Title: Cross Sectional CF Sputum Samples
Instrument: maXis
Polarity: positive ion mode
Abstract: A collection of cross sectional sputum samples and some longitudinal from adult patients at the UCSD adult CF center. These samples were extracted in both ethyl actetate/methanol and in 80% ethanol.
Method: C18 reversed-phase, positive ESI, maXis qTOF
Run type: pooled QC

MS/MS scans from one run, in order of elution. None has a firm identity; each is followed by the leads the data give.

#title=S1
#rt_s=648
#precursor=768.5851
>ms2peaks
184.0734=100  709.5164=21(C41H74O7P+ loss of C3H9N)
146.9836=21(C4H4O4P+)  627.5292=20
586.5385=13  766.5797=13
165.1651=13  109.1049=13
121.0995=12  164.9877=12
471.0155=12  628.5339=12
707.4849=12  245.1028=11
//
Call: Ion formula probably C44H83NO7P+. A better scan would help confirm this.

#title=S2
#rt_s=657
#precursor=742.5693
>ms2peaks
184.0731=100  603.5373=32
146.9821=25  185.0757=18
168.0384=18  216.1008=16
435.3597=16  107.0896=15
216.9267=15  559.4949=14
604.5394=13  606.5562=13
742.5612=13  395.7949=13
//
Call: Ion formula probably C40H82NNaO7P+. This ion alone may not settle the call.

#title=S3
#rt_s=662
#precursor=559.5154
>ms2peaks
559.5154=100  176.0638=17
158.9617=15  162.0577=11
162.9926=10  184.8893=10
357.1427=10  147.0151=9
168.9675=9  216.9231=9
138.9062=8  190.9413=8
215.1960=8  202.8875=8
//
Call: Ion formula probably C34H68N2NaO2+. This ion alone may not settle the call.

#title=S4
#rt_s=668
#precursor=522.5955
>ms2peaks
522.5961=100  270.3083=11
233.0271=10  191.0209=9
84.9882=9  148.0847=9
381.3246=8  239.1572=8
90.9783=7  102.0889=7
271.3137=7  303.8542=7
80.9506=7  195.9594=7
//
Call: Ion formula probably C36H76N+.

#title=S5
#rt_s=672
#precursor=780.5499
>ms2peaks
184.0722=100  780.5507=43(precursor)
721.4859=43  146.9807=36(C2H5NaO4P+)
597.4865=24  722.4832=19(C39H72NaO8P+•)
109.0737=19  598.4960=16
573.8829=15  233.0183=14(C6H11NaO6P+)
256.9887=14  298.0234=14
575.5095=14  735.5441=14
//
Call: Ion formula probably C42H80NNaO8P+. Class: Glycerophospholipids.

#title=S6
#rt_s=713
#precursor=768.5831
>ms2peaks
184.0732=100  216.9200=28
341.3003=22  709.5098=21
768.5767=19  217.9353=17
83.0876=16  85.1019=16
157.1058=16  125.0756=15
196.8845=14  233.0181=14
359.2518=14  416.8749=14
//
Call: Ion formula probably C44H83NO7P+. A better scan would help confirm this.

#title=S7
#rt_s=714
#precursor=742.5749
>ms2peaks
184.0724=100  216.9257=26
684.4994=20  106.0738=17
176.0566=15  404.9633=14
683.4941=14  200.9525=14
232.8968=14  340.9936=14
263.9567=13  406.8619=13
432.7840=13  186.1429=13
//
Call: Probably PC O-34:3, C42H80NO7P, as [M+H]+. Much of the strong signal is not assigned to this ion.

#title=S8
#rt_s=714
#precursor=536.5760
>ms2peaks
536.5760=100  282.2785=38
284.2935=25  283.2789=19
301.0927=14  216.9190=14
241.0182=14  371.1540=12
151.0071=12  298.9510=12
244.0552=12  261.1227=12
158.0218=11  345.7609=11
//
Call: Ion formula probably C36H74NO+. Much of the strong signal is not assigned to this ion.

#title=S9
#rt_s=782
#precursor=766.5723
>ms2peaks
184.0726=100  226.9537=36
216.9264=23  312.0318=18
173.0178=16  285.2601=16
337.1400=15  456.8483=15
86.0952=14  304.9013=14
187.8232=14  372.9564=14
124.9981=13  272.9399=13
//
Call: Ion formula probably C44H81NO7P+. Much of the strong signal is not assigned to this ion.

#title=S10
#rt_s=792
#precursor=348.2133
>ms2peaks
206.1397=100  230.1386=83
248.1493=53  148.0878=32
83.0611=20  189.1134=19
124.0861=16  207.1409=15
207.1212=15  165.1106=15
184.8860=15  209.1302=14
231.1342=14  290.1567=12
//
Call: Ranked ion formulas (unconfirmed): C15H30N3O6+ (73% of fragment height).
